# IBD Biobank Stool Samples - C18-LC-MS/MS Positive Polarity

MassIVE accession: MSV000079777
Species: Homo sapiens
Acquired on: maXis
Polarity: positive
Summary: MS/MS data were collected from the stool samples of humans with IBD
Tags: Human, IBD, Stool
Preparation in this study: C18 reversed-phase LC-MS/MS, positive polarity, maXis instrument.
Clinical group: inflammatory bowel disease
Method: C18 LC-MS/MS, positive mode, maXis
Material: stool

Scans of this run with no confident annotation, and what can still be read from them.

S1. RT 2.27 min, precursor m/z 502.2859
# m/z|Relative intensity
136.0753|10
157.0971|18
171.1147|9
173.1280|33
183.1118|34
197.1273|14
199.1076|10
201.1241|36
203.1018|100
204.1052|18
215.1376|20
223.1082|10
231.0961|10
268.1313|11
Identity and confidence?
By mass alone: 136.0753 C8H10NO+.

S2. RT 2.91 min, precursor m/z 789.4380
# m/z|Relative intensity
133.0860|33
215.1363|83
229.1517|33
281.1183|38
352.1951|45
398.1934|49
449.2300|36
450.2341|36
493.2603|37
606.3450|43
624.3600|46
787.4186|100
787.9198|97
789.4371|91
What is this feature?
By mass alone: 133.0860 C6H13O3+.

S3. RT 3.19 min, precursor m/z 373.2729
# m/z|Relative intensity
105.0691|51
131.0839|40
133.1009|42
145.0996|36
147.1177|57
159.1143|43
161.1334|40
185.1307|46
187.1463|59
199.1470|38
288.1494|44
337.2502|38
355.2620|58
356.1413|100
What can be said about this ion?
Ion formula C24H37O3+; adduct and structure open.

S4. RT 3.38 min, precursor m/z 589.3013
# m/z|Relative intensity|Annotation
299.1383|9|C17H19N2O3+
346.1898|15|C22H24N3O+
348.2058|26|C22H26N3O+
392.1953|17|C23H26N3O3+
406.2115|24|C24H28N3O3+
421.2349|27|
422.2378|9|
447.2137|10|C28H31O5+
464.2169|100|C26H30N3O5+
465.2232|91|C28H33O6+
466.2279|31|
467.2316|9|
587.2834|13|
589.2980|17|C33H41N4O6+ precursor
What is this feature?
Ion C33H41N4O6+, likely [M+H]+ of C33H40N4O6; structure open. Likely class: Tetrapyrroles and derivatives.
Structure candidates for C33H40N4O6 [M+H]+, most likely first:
CC=C1C(=CC2=NC(=Cc3[nH]c(CC4NC(=O)C(CC)=C4C)c(C)c3CCC(=O)O)C(CCC(=O)O)=C2C)NC(=O)C1C (in silico): 13%
something else: 87%

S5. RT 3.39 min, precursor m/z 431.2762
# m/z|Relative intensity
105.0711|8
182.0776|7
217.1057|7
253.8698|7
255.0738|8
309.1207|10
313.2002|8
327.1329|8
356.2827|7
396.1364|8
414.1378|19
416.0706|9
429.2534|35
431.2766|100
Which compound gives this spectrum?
Unassigned.

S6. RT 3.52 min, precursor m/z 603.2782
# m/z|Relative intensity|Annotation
148.0760|31|C9H10NO+
166.0861|29|C9H12NO2+
180.1006|95|C10H14NO2+
269.1271|27|C16H17N2O2+
287.1353|55|
299.1376|100|C17H19N2O3+
301.1529|71|C17H21N2O3+
406.1806|28|C28H24NO2+
441.1939|28|C31H25N2O+
460.1873|31|
463.2022|28|C30H27N2O3+
478.1947|73|C26H28N3O6+
479.2001|43|
585.2670|36|C33H37N4O6+
Identity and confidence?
Tentative composition C33H39N4O7+. This scan alone may not settle the call.

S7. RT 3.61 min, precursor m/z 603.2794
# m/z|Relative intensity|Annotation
148.0760|45|C9H10NO+
166.0859|100|C9H12NO2+
167.0892|11|
271.1443|11|C16H19N2O2+
289.1522|14|C16H21N2O3+
297.1222|30|C17H17N2O3+
299.1377|24|C17H19N2O3+
301.1509|12|
450.2018|24|C25H28N3O5+
460.1874|19|
478.1945|44|C26H28N3O6+
479.2010|19|C26H29N3O6+•
480.2103|11|C26H30N3O6+
585.2667|15|C33H37N4O6+
Best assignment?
Tentative composition C33H39N4O7+.

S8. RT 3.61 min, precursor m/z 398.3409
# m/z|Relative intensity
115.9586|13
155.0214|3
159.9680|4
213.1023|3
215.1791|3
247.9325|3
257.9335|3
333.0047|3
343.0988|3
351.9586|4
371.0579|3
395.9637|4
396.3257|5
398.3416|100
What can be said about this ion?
Tentative composition C27H44NO+.

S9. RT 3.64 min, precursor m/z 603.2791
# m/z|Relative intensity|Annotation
148.0756|41|C9H10NO+
166.0850|100|C9H12NO2+
180.1014|67|C10H14NO2+
285.1224|24|C16H17N2O3+
289.1529|17|C16H21N2O3+
299.1394|22|C17H19N2O3+
301.1173|22|C16H17N2O4+
301.1524|39|C17H21N2O3+
450.2010|25|C25H28N3O5+
460.1840|17|C26H26N3O5+
478.1931|33|C26H28N3O6+
479.2019|21|C28H31O7+
480.2139|17|
585.2700|17|C33H37N4O6+
What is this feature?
Ion C33H39N4O7+, likely [M+H]+ of C33H38N4O7; structure open. Likely class: Tetrapyrroles and derivatives.

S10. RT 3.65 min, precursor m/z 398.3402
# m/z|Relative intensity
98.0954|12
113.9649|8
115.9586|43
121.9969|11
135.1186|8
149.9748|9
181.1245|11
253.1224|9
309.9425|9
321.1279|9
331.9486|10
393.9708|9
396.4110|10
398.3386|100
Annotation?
Tentative composition C27H44NO+. This scan alone may not settle the call.

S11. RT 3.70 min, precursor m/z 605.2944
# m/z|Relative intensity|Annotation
148.0774|15|
166.0862|36|C9H12NO2+
180.1007|100|C10H14NO2+
181.1037|15|
285.1249|31|
291.1725|14|C21H23O+
299.1376|69|C17H19N2O3+
300.1413|19|
301.1202|36|C21H17O2+
301.1533|55|C17H21N2O3+
303.1680|26|C17H23N2O3+
353.2451|14|C24H33O2+
371.2532|16|
478.1907|17|
What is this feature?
Tentative composition C33H41N4O7+. Likely class: Tetrapyrroles and derivatives.

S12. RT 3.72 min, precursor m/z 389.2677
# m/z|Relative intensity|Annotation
133.1006|14|C10H13+
197.1314|15|C15H17+
199.1475|14|C15H19+
211.1474|15|C16H19+
227.1425|16|C16H19O+
231.0543|18|
243.0557|17|
245.1530|19|C16H21O2+
317.2248|16|C24H29+
335.2363|32|C24H31O+
353.2463|44|C24H33O2+
371.2554|16|C24H35O3+
372.1339|100|
373.1363|21|
Which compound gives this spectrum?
Ion formula C24H37O4+; adduct and structure open. Likely class: Steroids and steroid derivatives.
Structure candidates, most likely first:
3,12-Diketocholanic acid, CC(CCC(=O)O)C1CCC2C3CCC4CC(=O)CCC4(C)C3CC(=O)C12C as [M+H]+: 7%
CC(CCC(=O)O)C1CCC2C3C(O)C(O)C4CC(O)CCC4(C)C3CC(O)C12C as [M+H-2H2O]+: 5%
something else: 88%

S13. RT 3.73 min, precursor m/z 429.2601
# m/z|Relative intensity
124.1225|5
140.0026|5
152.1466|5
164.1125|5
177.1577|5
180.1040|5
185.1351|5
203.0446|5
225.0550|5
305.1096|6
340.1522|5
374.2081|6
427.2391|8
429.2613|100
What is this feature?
Tentative composition C24H38NaO5+. This scan alone may not settle the call.

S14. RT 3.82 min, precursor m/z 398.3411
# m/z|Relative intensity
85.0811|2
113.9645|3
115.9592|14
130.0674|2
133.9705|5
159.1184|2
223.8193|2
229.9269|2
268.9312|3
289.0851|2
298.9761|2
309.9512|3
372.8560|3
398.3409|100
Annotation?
Tentative composition C27H44NO+. This scan alone may not settle the call.

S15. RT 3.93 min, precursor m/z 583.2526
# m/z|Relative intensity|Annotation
148.0050|6|
279.1114|7|C17H15N2O2+
284.1114|7|C13H18NO6+
297.1228|100|C17H17N2O3+
298.1259|18|
299.1372|39|C17H19N2O3+
301.1517|10|
404.1976|6|
450.1997|7|C25H28N3O5+
462.1990|10|C26H28N3O5+
463.2046|8|
464.2125|7|
495.2097|7|
583.2534|49|C33H35N4O6+ precursor
Best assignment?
Tentative composition C33H35N4O6+.

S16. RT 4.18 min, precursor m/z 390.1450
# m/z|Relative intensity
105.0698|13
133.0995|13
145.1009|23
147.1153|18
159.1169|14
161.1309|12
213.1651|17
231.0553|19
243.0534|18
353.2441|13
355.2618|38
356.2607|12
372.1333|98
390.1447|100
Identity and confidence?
Precursor loses H2O to 372.1333. By mass alone: 159.1169 C12H15+, 147.1153 C11H15+, 145.1009 C11H13+, 105.0698 C8H9+.

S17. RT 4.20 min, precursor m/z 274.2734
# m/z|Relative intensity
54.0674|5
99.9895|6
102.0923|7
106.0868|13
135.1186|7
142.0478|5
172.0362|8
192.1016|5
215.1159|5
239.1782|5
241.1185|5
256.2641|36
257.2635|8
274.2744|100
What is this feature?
Tentative composition C16H36NO2+.

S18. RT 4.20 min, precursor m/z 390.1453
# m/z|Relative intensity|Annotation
145.0995|14|
157.0994|11|
159.1163|14|C12H15+
193.1224|11|
199.1461|12|
213.1608|17|
231.0543|22|C12H8FN2O2+
243.0555|17|
337.2533|11|
355.2633|43|
356.2669|13|
372.1334|98|C19H19FN3O4+
373.1377|21|
390.1444|100|C19H21FN3O5+ precursor
Annotation?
Tentative composition C19H21FN3O5+.

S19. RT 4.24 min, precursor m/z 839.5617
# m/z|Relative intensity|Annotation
216.1006|28|
226.1149|10|
239.1183|16|
258.1347|13|
329.1828|18|
393.1055|10|
429.2623|13|C26H37O5+
431.2750|100|
432.2786|44|
433.2889|19|
451.2844|9|C29H39O4+
521.2338|10|
529.2101|12|
729.2453|9|
What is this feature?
Tentative composition C48H80NaO10+.

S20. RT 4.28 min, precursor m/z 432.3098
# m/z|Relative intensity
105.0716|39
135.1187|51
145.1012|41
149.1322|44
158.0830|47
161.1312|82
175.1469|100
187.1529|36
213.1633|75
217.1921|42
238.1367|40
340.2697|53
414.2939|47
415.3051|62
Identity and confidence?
Ion formula C26H42NO4+; adduct and structure open.

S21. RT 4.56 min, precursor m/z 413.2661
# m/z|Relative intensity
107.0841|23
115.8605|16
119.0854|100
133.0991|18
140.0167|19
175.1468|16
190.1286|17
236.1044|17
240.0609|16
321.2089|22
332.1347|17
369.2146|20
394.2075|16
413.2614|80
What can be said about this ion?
By mass alone: 119.0854 C9H11+.

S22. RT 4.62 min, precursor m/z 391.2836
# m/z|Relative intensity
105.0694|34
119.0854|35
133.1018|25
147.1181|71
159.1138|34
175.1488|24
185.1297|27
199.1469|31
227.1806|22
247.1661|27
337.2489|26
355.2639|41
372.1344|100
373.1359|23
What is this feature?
Ion formula C24H39O4+; adduct and structure open. Much of the strong signal is not assigned to this ion.

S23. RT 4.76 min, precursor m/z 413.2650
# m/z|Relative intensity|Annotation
105.0687|11|C8H9+
107.0847|19|C8H11+
117.0675|8|
119.0854|100|C9H11+
120.0878|9|
135.0797|30|C9H11O+
135.1192|7|
187.1508|7|
189.1623|8|C14H21+
221.1507|7|C12H22NaO2+
357.2775|22|
411.2136|8|
411.3571|8|
413.2671|17|C24H38NaO4+ precursor
Identity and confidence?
Tentative composition C24H38NaO4+.

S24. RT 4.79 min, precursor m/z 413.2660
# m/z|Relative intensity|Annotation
91.0534|5|C7H7+
107.0855|11|C8H11+
119.0856|100|C9H11+
120.0894|8|
133.0640|7|C9H9O+
133.1001|6|C10H13+
135.0800|18|C9H11O+
147.1137|5|
159.1200|5|
187.1522|7|
211.1452|5|
223.1655|5|C12H24NaO2+
357.2784|7|
413.2627|8|C24H38NaO4+ precursor
What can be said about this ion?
Ion C24H38NaO4+, likely [M+Na]+ of C24H38O4; structure open.
Structure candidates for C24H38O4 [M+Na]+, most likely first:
CC(CCC(=O)O)C1CCC2C3CC(=O)C4CC(O)CCC4(C)C3CCC12C: 25%
7alpha-hydroxy-3-oxo-5beta-cholan-24-oate, CC(CCC(=O)O)C1CCC2C3C(O)CC4CC(=O)CCC4(C)C3CCC12C: 14%
12alpha-hydroxy-3-oxo-5beta-cholan-24-oate, CC(CCC(=O)O)C1CCC2C3CCC4CC(=O)CCC4(C)C3CC(O)C12C: 14%
something else: 47%

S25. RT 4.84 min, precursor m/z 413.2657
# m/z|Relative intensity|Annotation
117.0661|8|
118.0748|7|
119.0857|82|C9H11+
120.0885|10|
127.0764|5|
127.1123|6|
135.0796|18|C9H11O+
135.1178|8|
171.9163|5|
271.9384|5|
296.2019|6|
314.2077|8|
357.2820|7|
413.2661|100|C24H38NaO4+ precursor
Identity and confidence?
Tentative composition C24H38NaO4+.

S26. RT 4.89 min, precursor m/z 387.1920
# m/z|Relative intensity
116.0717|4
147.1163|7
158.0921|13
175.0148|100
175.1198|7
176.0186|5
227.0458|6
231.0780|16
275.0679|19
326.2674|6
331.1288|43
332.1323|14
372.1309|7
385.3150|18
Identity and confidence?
Tentative composition C21H27N2O5+. This scan alone may not settle the call.

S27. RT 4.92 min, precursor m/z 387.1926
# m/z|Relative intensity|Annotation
158.0922|6|
175.0151|100|C6H8O4P+
175.1165|6|
176.0192|5|
181.0266|5|
227.0463|9|C10H12O4P+
231.0778|8|C10H16O4P+
243.0810|3|
275.0678|26|C11H16O6P+
331.1300|53|C15H24O6P+
332.1330|6|
372.1329|5|
385.3165|7|
387.1963|4|
Best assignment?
Tentative composition C19H32O6P+.
Structure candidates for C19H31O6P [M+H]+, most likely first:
CC(C)(C)c1ccc(OP2(=O)OCC(CO)(CO)CO2)c(C(C)(C)C)c1 (in silico): 18%
something else: 82%

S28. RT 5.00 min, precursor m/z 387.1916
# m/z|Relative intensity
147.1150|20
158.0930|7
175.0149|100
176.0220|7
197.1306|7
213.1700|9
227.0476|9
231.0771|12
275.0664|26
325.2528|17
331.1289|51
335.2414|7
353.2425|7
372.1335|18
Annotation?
Tentative composition C21H27N2O5+.

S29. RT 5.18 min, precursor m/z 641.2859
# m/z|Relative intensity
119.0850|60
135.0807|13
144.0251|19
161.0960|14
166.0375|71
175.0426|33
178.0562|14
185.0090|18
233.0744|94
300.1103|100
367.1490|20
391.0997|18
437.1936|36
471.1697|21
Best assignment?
By mass alone: 135.0807 C9H11O+, 119.0850 C9H11+.
